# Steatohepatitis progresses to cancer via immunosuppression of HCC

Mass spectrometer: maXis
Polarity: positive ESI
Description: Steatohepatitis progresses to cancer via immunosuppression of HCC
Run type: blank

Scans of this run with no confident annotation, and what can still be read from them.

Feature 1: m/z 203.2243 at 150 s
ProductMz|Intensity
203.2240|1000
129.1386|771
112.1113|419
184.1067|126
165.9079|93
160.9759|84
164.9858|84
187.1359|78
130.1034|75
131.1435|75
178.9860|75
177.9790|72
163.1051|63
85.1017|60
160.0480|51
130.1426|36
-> Fragments with one fitting formula: 131.1435 C8H19O+, 129.1386 C7H17N2+.

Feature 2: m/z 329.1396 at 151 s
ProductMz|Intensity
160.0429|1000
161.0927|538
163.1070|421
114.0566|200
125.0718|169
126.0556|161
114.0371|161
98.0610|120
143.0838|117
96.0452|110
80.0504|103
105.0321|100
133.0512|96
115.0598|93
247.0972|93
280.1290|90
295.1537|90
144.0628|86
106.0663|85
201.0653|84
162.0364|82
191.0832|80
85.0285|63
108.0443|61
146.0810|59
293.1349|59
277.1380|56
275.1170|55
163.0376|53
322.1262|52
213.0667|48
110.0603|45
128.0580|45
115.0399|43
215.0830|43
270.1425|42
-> Fragments with one fitting formula: 146.0810 C6H12NO3+, 85.0285 C4H5O2+, 80.0504 C5H6N+.

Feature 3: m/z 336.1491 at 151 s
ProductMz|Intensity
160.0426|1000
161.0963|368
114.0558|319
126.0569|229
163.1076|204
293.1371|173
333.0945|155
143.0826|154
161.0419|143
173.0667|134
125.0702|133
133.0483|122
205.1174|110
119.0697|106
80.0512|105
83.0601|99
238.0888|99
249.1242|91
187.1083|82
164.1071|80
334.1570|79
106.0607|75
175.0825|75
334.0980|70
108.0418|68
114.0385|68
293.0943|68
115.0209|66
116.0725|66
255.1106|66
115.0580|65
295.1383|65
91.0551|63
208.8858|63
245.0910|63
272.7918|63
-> Fragments with one fitting formula: 119.0697 C5H11O3+, 114.0558 C5H8NO2+.
